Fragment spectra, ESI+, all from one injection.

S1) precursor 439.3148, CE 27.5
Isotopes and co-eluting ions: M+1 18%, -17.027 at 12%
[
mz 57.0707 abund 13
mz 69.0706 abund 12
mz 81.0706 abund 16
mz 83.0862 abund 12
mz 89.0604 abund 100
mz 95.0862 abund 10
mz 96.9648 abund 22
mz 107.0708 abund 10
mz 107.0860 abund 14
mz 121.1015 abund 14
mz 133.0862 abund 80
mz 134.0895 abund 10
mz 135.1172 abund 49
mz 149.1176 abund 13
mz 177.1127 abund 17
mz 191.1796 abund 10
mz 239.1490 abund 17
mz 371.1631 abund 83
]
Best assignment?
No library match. Formula: undetermined. Fragments with one fitting formula: 133.0862 C6H13O3+, 107.0860 C8H11+, 107.0708 C4H11O3+, 95.0862 C7H11+, 89.0604 C4H9O2+, 83.0862 C6H11+, 81.0706 C6H9+, 69.0706 C5H9+. Possible markers: 133.0862 (polyethylene glycol unit), 89.0604 (polyethylene glycol unit). Observed at 3.2 min.

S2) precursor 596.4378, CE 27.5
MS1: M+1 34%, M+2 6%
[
mz 69.0707 abund 7 (C5H9+)
mz 83.0862 abund 12 (C6H11+)
mz 89.0603 abund 58 (C4H9O2+)
mz 93.0704 abund 8 (C7H9+)
mz 95.0861 abund 9 (C7H11+)
mz 96.9648 abund 5
mz 107.0860 abund 18 (C8H11+)
mz 109.1016 abund 9 (C8H13+)
mz 121.1015 abund 21
mz 133.0862 abund 54 (C6H13O3+)
mz 135.1171 abund 100
mz 149.1175 abund 8
mz 149.1327 abund 11
mz 177.1124 abund 14 (C8H17O4+)
mz 191.1797 abund 22 (C14H23+)
mz 195.1229 abund 12 (C8H19O5+)
mz 239.1491 abund 12 (C10H23O6+)
mz 283.1753 abund 8
]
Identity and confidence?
Best ion formula, uncertain: C30H62NO10+. Estimated probability 0.52. Observed at 3.2 min.

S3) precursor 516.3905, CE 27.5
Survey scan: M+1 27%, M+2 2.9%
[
mz 57.0708 abund 47 (C4H9+)
mz 71.0863 abund 53 (C5H11+)
mz 85.1018 abund 25 (C6H13+)
mz 87.0447 abund 100 (C4H7O2+)
mz 89.0603 abund 20
mz 95.0861 abund 9 (C7H11+)
mz 127.1121 abund 34 (C8H15O+)
mz 131.0706 abund 55 (C6H11O3+)
mz 133.0861 abund 21
mz 135.0807 abund 25 (C9H11O+)
mz 145.1226 abund 12 (C8H17O2+)
mz 155.1432 abund 13 (C10H19O+)
mz 175.0968 abund 15 (C8H15O4+)
mz 179.1069 abund 24 (C11H15O2+)
mz 241.1435 abund 16
mz 275.2375 abund 9 (C19H31O+)
mz 327.2534 abund 35 (C19H35O4+)
mz 355.2847 abund 66
]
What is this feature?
Best ion formula, uncertain: C28H54NO7+. This spectrum alone may not be enough to confirm it. Estimated probability 0.83. Observed at 3.2 min.
Candidates for C28H50O7 [M+NH4]+, with the chance of each: CCOCCOCCOCCOCCOCCOCCOc1ccc(C(C)(C)CC(C)(C)C)cc1 (in silico) (0.12) | none of these (0.88)

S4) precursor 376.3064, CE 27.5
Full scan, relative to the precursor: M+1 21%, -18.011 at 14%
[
mz 57.0708 abund 12 (C4H9+)
mz 80.9484 abund 13
mz 83.0862 abund 18 (C6H11+)
mz 89.0603 abund 25
mz 95.0861 abund 54 (C7H11+)
mz 96.9627 abund 17
mz 107.0861 abund 26 (C8H11+)
mz 109.1016 abund 31 (C8H13+)
mz 121.1015 abund 28
mz 135.1172 abund 100
mz 149.1329 abund 15
mz 151.0969 abund 62 (C6H15O4+)
mz 153.1275 abund 22 (C10H17O+)
mz 159.0654 abund 44 (C7H11O4+)
mz 164.9207 abund 49
mz 191.1797 abund 26 (C14H23+)
mz 222.8796 abund 32
mz 299.2222 abund 27 (C17H31O4+ (loss of C3H11NO))
]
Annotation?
Best ion formula, uncertain: C20H42NO5+. Estimated probability 0.67. Observed at 3.2 min.

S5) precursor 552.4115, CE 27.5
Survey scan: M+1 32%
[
mz 69.0707 abund 7 (C5H9+)
mz 83.0862 abund 14 (C6H11+)
mz 89.0604 abund 57 (C4H9O2+)
mz 95.0862 abund 11 (C7H11+)
mz 107.0861 abund 18 (C8H11+)
mz 109.1017 abund 11 (C8H13+)
mz 121.1016 abund 18
mz 133.0862 abund 55 (C6H13O3+)
mz 135.1171 abund 100
mz 149.1176 abund 7
mz 149.1328 abund 14
mz 151.0968 abund 8 (C6H15O4+)
mz 153.1277 abund 8 (C10H17O+)
mz 177.1123 abund 12 (C8H17O4+)
mz 191.1798 abund 25 (C14H23+)
mz 195.1231 abund 18 (C8H19O5+)
mz 239.1493 abund 16 (C10H23O6+)
mz 283.1755 abund 6 (C12H27O7+)
]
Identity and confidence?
Best ion formula, uncertain: C28H58NO9+. Estimated probability 0.64. Observed at 3.3 min.

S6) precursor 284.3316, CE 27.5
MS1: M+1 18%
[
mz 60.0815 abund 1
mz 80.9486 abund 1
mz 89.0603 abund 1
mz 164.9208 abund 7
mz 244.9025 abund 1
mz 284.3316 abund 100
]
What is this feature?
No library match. Formula: undetermined. Fragments with one fitting formula: 60.0815 C3H10N+. Observed at 3.3 min.

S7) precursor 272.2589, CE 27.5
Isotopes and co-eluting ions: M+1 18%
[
mz 57.0707 abund 4 (C4H9+)
mz 58.0660 abund 5 (C3H8N+)
mz 71.0863 abund 3 (C5H11+)
mz 81.0705 abund 1 (C6H9+)
mz 85.1018 abund 1 (C6H13+)
mz 90.9772 abund 1
mz 96.9638 abund 3
mz 104.0711 abund 20 (C4H10NO2+)
mz 212.1642 abund 1
mz 272.2588 abund 100 (C16H34NO2+ (precursor))
]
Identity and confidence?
[M+H]+ of C16H33NO2; a weak lead is 2-(Dodecyldimethylammonio)acetate, CCCCCCCCCCCC[N+](C)(C)CC(=O)[O-] or something close to it. Class: Carboxylic acids and derivatives. Estimated probability 0.70. Observed at 3.3 min.
Candidates for C16H33NO2 [M+H]+, with the chance of each: 2-(Dodecyldimethylammonio)acetate, CCCCCCCCCCCC[N+](C)(C)CC(=O)[O-] (0.70) | none of these (0.30)

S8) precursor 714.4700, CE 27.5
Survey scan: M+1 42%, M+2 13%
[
mz 141.0661 abund 6 (C6H9N2O2+)
mz 159.0767 abund 43 (C6H11N2O3+)
mz 307.1293 abund 100 (C15H19N2O5+)
mz 325.1398 abund 14
mz 363.1918 abund 11
mz 455.1821 abund 11
mz 473.1927 abund 36 (C24H29N2O8+)
]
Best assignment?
[M+NH4]+ of C40H60N2O8, probably Antioxidant 697, CC(C)(C)c1cc(CCC(=O)OCCNC(=O)C(=O)NCCOC(=O)CCc2cc(C(C)(C)C)c(O)c(C(C)(C)C)c2)cc(C(C)(C)C)c1O. Class: Carboxylic acids and derivatives. Estimated probability 0.84. Observed at 3.3 min.
Candidates for C40H60N2O8 [M+NH4]+, with the chance of each: Antioxidant 697, CC(C)(C)c1cc(CCC(=O)OCCNC(=O)C(=O)NCCOC(=O)CCc2cc(C(C)(C)C)c(O)c(C(C)(C)C)c2)cc(C(C)(C)C)c1O (0.84) | none of these (0.16)

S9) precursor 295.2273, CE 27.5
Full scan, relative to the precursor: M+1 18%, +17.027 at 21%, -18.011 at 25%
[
mz 57.0708 abund 19 (C4H9+)
mz 59.0500 abund 18 (C3H7O+)
mz 67.0550 abund 14 (C5H7+)
mz 69.0707 abund 18 (C5H9+)
mz 71.0863 abund 21 (C5H11+)
mz 81.0706 abund 18 (C6H9+)
mz 83.0862 abund 26 (C6H11+)
mz 90.9773 abund 30
mz 95.0860 abund 16 (C7H11+)
mz 96.9224 abund 16
mz 109.0652 abund 23 (C7H9O+)
mz 123.0808 abund 17 (C8H11O+)
mz 123.1173 abund 15
mz 133.1016 abund 15 (C10H13+)
mz 137.0600 abund 39 (C8H9O2+)
mz 164.9208 abund 100
mz 167.1432 abund 27 (C11H19O+)
mz 277.2167 abund 41 (C18H29O2+ (loss of H2O))
]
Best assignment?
Ion C18H31O3+, likely [M+H]+ of C18H30O3; structure open. Estimated probability 0.77. Observed at 3.3 min.

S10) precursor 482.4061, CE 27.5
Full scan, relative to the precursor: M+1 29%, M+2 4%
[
mz 57.0708 abund 16 (C4H9+)
mz 71.0863 abund 16 (C5H11+)
mz 80.9485 abund 6
mz 85.1018 abund 15 (C6H13+)
mz 87.0447 abund 22 (C4H7O2+)
mz 89.0604 abund 100
mz 96.9655 abund 12
mz 103.0759 abund 6 (C5H11O2+)
mz 107.0707 abund 8 (C4H11O3+)
mz 131.0706 abund 17 (C6H11O3+)
mz 133.0863 abund 78
mz 149.1176 abund 14
mz 175.0969 abund 12 (C8H15O4+)
mz 177.1125 abund 23
mz 220.9353 abund 5
mz 278.8941 abund 5
mz 283.1758 abund 16 (C12H27O7+)
mz 288.9223 abund 7
]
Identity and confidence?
Ion C25H56NO7+, likely [M+NH4]+ of C25H52O7; structure open. Estimated probability 0.88. Observed at 3.3 min.
Candidates for C25H52O7 [M+NH4]+, with the chance of each: CCCCCCCCCCCCCOCCOCCOCCOCCOCCOCCO (0.23) | CCCCCCCCCCCC(C)OCCOCCOCCOCCOCCOCCO (in silico) (0.06) | none of these (0.71)

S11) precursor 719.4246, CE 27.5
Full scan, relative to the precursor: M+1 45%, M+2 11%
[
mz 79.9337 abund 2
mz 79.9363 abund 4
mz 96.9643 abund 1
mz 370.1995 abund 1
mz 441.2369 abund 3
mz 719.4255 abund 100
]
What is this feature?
Best ion formula, uncertain: C40H60N2NaO8+. This ion alone may not settle the call. Observed at 3.3 min.

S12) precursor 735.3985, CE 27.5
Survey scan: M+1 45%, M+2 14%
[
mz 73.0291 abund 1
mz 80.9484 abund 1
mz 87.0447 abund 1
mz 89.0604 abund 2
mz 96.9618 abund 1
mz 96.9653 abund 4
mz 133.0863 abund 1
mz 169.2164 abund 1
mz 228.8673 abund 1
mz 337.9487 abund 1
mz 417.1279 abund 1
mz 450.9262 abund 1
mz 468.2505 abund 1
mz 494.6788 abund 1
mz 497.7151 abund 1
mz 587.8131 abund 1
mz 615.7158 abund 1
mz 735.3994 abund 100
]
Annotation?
Best ion formula, uncertain: C40H60KN2O8+. This ion alone may not settle the call. Observed at 3.3 min.

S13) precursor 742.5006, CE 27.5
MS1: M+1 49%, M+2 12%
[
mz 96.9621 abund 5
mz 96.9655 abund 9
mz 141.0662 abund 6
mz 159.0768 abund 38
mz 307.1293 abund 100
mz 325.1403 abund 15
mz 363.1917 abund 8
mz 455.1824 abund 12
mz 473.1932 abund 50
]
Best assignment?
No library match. Formula: undetermined. Fragments with one fitting formula: 159.0768 C6H11N2O3+, 141.0662 C6H9N2O2+. Observed at 3.3 min.

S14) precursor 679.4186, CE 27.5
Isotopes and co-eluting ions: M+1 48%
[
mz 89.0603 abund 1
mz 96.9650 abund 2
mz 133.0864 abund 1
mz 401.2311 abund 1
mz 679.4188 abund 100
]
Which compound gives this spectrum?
The ion is C39H60NaO8+. This ion alone may not settle the call. Observed at 3.3 min.

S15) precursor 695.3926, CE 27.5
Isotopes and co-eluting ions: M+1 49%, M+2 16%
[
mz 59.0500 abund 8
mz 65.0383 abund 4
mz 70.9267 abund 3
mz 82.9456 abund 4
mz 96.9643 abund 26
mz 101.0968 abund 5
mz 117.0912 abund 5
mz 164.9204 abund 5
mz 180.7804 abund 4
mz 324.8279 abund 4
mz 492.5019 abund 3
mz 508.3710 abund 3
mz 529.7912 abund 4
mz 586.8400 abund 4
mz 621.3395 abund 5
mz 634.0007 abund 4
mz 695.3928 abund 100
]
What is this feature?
The ion is C39H60KO8+. This ion alone may not settle the call. Observed at 3.3 min.

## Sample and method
Organism or sample type: Homo sapiens
Mass spectrometer: Thermo Q Exactive Orbitrap
Sample: clinical group: healthy; extract: hexane phase (neutral lipids); material: adipose tissue; sample source: Gluteal WAT; chromatography: Reversed phase; Thermo Accucore C18 (150 x 2.1mm,2.6um); extraction phase: HEX
Project: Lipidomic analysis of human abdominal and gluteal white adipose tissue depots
